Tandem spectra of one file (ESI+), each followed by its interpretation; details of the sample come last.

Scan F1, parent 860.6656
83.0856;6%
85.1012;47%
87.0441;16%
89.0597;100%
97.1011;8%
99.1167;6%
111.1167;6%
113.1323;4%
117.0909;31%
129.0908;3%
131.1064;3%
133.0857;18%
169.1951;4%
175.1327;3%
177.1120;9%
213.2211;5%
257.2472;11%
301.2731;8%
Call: Tentatively CCCCCCCCCCCCCCCCCCOCCOCCOCCOCCOCCOCCOCCOCCOCCOCCOCCOCCOCCO or a related isomer (C44H90O14, [M+NH4]+). Class: Organooxygen compounds. (p = 0.52). It comes off at 7.8 min.
Assigned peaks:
301.2731: C18H37O3+
257.2472: C16H33O2+
213.2211: C14H29O+
177.1120: C8H17O4+
133.0857: C6H13O3+
117.0909: C6H13O2+
111.1167: C8H15+
99.1167: C7H15+
97.1011: C7H13+
89.0597: C4H9O2+
87.0441: C4H7O2+
85.1012: C6H13+
83.0856: C6H11+

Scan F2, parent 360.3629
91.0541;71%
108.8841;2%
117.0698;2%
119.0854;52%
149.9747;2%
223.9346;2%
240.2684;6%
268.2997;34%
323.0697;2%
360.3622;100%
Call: Tentatively (4-ethylphenyl)methyl-dimethyl-tetradecylazanium, CCCCCCCCCCCCCC[N+](C)(C)Cc1ccc(CC)cc1 or a related isomer (C25H46N, [M]+). Class: Benzene and substituted derivatives. (p = 0.51). It comes off at 7.8 min.
Assigned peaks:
360.3622: C25H46N+ (precursor)
268.2997: C18H38N+
240.2684: C16H34N+
119.0854: C9H11+
91.0541: C7H7+
Ranked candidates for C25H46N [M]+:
(4-ethylphenyl)methyl-dimethyl-tetradecylazanium, CCCCCCCCCCCCCC[N+](C)(C)Cc1ccc(CC)cc1 49%
Cetalkonium, CCCCCCCCCCCCCCCC[N+](C)(C)Cc1ccccc1 13%
none of these 38%

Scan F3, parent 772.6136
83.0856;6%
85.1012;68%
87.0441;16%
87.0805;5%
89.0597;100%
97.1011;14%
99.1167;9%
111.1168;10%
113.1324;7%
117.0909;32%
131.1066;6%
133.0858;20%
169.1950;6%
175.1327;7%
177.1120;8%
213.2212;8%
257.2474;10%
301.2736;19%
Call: Tentatively CCCCCCCCCCCCCCCCCCOCCOCCOCCOCCOCCOCCOCCOCCOCCOCCOCCO or a related isomer (C40H82O12, [M+NH4]+). Class: Organooxygen compounds. (p = 0.52). It comes off at 7.9 min.
Assigned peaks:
301.2736: C18H37O3+
257.2474: C16H33O2+
213.2212: C14H29O+
177.1120: C8H17O4+
175.1327: C9H19O3+
169.1950: C12H25+
133.0858: C6H13O3+
131.1066: C7H15O2+
117.0909: C6H13O2+
113.1324: C8H17+
111.1168: C8H15+
99.1167: C7H15+
97.1011: C7H13+
89.0597: C4H9O2+
87.0805: C5H11O+
87.0441: C4H7O2+
85.1012: C6H13+
83.0856: C6H11+

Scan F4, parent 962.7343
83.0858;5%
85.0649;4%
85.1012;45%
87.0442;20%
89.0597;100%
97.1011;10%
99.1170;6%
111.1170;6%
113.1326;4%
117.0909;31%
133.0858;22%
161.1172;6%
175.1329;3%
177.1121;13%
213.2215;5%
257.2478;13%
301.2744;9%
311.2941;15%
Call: C49H104NO16+; most likely C49H100O16 as [M+NH4]+. No structure assigned. (p = 0.71). It comes off at 7.9 min.
Assigned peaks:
311.2941: C20H39O2+
301.2744: C18H37O3+
257.2478: C16H33O2+
213.2215: C14H29O+
177.1121: C8H17O4+
161.1172: C8H17O3+
133.0858: C6H13O3+
117.0909: C6H13O2+
113.1326: C8H17+
111.1170: C8H15+
99.1170: C7H15+
97.1011: C7H13+
89.0597: C4H9O2+
87.0442: C4H7O2+
85.1012: C6H13+
85.0649: C5H9O+
83.0858: C6H11+

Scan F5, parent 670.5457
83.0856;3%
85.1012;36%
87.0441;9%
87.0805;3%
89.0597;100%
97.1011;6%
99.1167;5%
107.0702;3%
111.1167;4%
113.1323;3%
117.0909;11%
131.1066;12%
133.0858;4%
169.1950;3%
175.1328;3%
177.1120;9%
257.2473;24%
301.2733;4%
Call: Tentatively CCCCCCCCCCCCCCOCC(C)OCC(C)OCC(C)OCCOCCOCCOCCOCCOCCO or a related isomer (C35H72O10, [M+NH4]+). Class: Organooxygen compounds. (p = 0.52). It comes off at 7.7 min.
Assigned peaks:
301.2733: C18H37O3+
257.2473: C16H33O2+
131.1066: C7H15O2+
117.0909: C6H13O2+
99.1167: C7H15+
97.1011: C7H13+
87.0441: C4H7O2+
85.1012: C6H13+

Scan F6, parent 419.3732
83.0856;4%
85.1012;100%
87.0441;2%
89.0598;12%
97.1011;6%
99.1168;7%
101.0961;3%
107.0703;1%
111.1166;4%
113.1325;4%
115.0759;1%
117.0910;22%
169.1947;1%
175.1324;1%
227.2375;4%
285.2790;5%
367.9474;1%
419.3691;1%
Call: Tentatively CCCCCCCCCCCCOCC(C)OCC(C)OCC(C)OCC(C)O or a related isomer (C24H50O5, [M+H]+). Class: Organooxygen compounds. (p = 0.51). It comes off at 7.9 min.
Assigned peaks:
419.3691: C24H51O5+ (precursor)
285.2790: C18H37O2+
117.0910: C6H13O2+
113.1325: C8H17+
99.1168: C7H15+
97.1011: C7H13+
85.1012: C6H13+
Ranked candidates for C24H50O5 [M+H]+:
CCCCCCCCCCCCOCC(C)OCC(C)OCC(C)OCC(C)O 51%
2-[2-[2-(2-dodecoxypropoxy)propoxy]propoxy]propan-1-ol, CCCCCCCCCCCCOC(C)COC(C)COC(C)COC(C)CO 10%
none of these 39%

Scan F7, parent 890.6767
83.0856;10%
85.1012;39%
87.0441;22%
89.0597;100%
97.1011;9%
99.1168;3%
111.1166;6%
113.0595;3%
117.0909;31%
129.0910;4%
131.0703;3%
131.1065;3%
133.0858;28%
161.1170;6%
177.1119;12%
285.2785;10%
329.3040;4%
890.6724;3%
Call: Tentatively CCCCCCCCCCCCCCCCCOCCOCCOCCOCCOCCOCCOCCOCCOCCOCCOCCOCCOCCOCCO or a related isomer (C45H92O15, [M+NH4]+). Class: Organooxygen compounds. (p = 0.51). It comes off at 7.7 min.
Assigned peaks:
890.6724: C45H96NO15+ (precursor)
329.3040: C20H41O3+
285.2785: C18H37O2+
177.1119: C8H17O4+
161.1170: C8H17O3+
133.0858: C6H13O3+
117.0909: C6H13O2+
111.1166: C8H15+
97.1011: C7H13+
89.0597: C4H9O2+
87.0441: C4H7O2+
85.1012: C6H13+
83.0856: C6H11+

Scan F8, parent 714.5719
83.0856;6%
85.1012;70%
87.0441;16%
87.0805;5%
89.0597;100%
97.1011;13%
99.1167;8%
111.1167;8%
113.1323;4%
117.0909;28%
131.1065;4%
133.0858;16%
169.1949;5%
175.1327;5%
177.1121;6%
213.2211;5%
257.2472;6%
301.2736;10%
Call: Tentatively CCCCCCCCCCCCCCCCCOCCOCCOCCOCCOCCOCCOCCOCCOCCOCCO or a related isomer (C37H76O11, [M+NH4]+). Class: Organooxygen compounds. (p = 0.52). It comes off at 7.7 min.
Assigned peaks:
301.2736: C18H37O3+
257.2472: C16H33O2+
213.2211: C14H29O+
175.1327: C9H19O3+
169.1949: C12H25+
117.0909: C6H13O2+
111.1167: C8H15+
99.1167: C7H15+
97.1011: C7H13+
87.0805: C5H11O+
87.0441: C4H7O2+
85.1012: C6H13+
83.0856: C6H11+

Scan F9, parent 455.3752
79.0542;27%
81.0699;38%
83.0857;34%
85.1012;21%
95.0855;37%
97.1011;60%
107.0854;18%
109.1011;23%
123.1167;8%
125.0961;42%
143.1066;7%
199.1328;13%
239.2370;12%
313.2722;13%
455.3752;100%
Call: Low-mass fragments fit 143.1066 C8H15O2+, 125.0961 C8H13O+, 123.1167 C9H15+, 109.1011 C8H13+, 107.0854 C8H11+, 97.1011 C7H13+, 95.0855 C7H11+, 85.1012 C6H13+, 83.0857 C6H11+, 81.0699 C6H9+, 79.0542 C6H7+. It comes off at 7.8 min.

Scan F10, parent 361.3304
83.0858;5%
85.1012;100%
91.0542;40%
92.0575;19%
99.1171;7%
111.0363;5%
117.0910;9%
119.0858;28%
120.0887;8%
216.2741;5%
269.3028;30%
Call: C21H45O4+; most likely C21H44O4 as [M+H]+. No structure assigned. This scan alone may not settle the call. (p = 0.87). It comes off at 7.7 min.
Assigned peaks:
119.0858: C9H11+
117.0910: C6H13O2+
99.1171: C7H15+
91.0542: C7H7+
85.1012: C6H13+
83.0858: C6H11+
Ranked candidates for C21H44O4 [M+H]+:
2-[2-(2-pentadecoxyethoxy)ethoxy]ethanol, CCCCCCCCCCCCCCCOCCOCCOCCO 14%
1-[1-(1-dodecoxypropan-2-yloxy)propan-2-yloxy]propan-2-ol, CCCCCCCCCCCCOCC(C)OCC(C)OCC(C)O 3%
none of these 83%

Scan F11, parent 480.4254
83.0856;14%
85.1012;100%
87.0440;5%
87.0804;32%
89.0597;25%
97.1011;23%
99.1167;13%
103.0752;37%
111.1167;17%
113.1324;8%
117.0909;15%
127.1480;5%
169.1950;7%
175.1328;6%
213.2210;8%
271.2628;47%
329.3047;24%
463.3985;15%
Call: C26H58NO6+; most likely C26H54O6 as [M+NH4]+. No structure assigned. Class: Organooxygen compounds. (p = 0.89). It comes off at 7.8 min.
Assigned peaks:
463.3985: C26H55O6+
213.2210: C14H29O+
175.1328: C9H19O3+
169.1950: C12H25+
127.1480: C9H19+
117.0909: C6H13O2+
113.1324: C8H17+
111.1167: C8H15+
103.0752: C5H11O2+
99.1167: C7H15+
97.1011: C7H13+
87.0804: C5H11O+
87.0440: C4H7O2+
85.1012: C6H13+
83.0856: C6H11+
Ranked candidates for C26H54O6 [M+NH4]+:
CCCCCCCCCCCCOCCOCC(C)OCC(C)OCC(C)OCC(C)O (in silico) 10%
none of these 90%

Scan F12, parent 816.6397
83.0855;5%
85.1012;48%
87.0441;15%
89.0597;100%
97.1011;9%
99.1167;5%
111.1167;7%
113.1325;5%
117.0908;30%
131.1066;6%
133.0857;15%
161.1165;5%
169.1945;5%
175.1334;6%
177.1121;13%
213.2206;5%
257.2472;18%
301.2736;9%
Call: Tentatively CCCCCCCCCCCCCOCCOCCOCCOCCOCCOCCOCCOCCOCCOCCOCCOCCOCCCCC or a related isomer (C42H86O13, [M+NH4]+). Class: Organooxygen compounds. (p = 0.52). It comes off at 7.8 min.
Assigned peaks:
301.2736: C18H37O3+
257.2472: C16H33O2+
213.2206: C14H29O+
177.1121: C8H17O4+
175.1334: C9H19O3+
169.1945: C12H25+
161.1165: C8H17O3+
133.0857: C6H13O3+
131.1066: C7H15O2+
117.0908: C6H13O2+
113.1325: C8H17+
111.1167: C8H15+
99.1167: C7H15+
97.1011: C7H13+
89.0597: C4H9O2+
87.0441: C4H7O2+
85.1012: C6H13+
83.0855: C6H11+

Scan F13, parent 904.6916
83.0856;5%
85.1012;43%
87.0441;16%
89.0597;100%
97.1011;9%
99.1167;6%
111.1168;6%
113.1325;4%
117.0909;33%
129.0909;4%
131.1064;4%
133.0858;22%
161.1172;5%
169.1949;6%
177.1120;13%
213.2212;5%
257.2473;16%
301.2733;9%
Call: C46H98NO15+; most likely C46H94O15 as [M+NH4]+. No structure assigned. (p = 0.75). It comes off at 7.7 min.
Assigned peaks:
301.2733: C18H37O3+
257.2473: C16H33O2+
213.2212: C14H29O+
177.1120: C8H17O4+
169.1949: C12H25+
161.1172: C8H17O3+
133.0858: C6H13O3+
117.0909: C6H13O2+
111.1168: C8H15+
99.1167: C7H15+
97.1011: C7H13+
89.0597: C4H9O2+
87.0441: C4H7O2+
85.1012: C6H13+
83.0856: C6H11+

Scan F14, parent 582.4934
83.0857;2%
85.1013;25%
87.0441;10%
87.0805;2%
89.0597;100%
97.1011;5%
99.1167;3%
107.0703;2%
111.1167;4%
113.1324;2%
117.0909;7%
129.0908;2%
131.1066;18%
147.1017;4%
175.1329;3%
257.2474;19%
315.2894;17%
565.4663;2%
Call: Tentatively CCCCCCCCCCCCCCOCC(C)OCC(C)OCC(C)OCCOCCOCCOCCO or a related isomer (C31H64O8, [M+NH4]+). Class: Organooxygen compounds. (p = 0.50). It comes off at 7.9 min.
Assigned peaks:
315.2894: C19H39O3+
257.2474: C16H33O2+
131.1066: C7H15O2+
117.0909: C6H13O2+
97.1011: C7H13+
87.0441: C4H7O2+
85.1013: C6H13+

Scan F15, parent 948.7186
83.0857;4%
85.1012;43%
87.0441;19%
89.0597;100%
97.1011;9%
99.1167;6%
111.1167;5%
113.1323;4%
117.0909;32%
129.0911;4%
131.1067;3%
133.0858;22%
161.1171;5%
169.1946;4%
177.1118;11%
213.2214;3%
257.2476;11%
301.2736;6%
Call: C48H102NO16+; most likely C48H98O16 as [M+NH4]+. No structure assigned. (p = 0.87). It comes off at 7.7 min.
Assigned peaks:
301.2736: C18H37O3+
257.2476: C16H33O2+
177.1118: C8H17O4+
169.1946: C12H25+
161.1171: C8H17O3+
133.0858: C6H13O3+
117.0909: C6H13O2+
113.1323: C8H17+
111.1167: C8H15+
99.1167: C7H15+
97.1011: C7H13+
89.0597: C4H9O2+
87.0441: C4H7O2+
85.1012: C6H13+
Ranked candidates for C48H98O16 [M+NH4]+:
CCCCCCCCCCCCCCCCCCOCCOCCOCCOCCOCCOCCOCCOCCOCCOCCOCCOCCOCCOCCOCCO 48%
none of these 52%

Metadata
Organism listed for the study: Homo sapiens
Mass spectrometer: Q Exactive
This injection: material: surface swab; setting: house; extract: ethanol
Data set: Homechem LCMS data
Tags: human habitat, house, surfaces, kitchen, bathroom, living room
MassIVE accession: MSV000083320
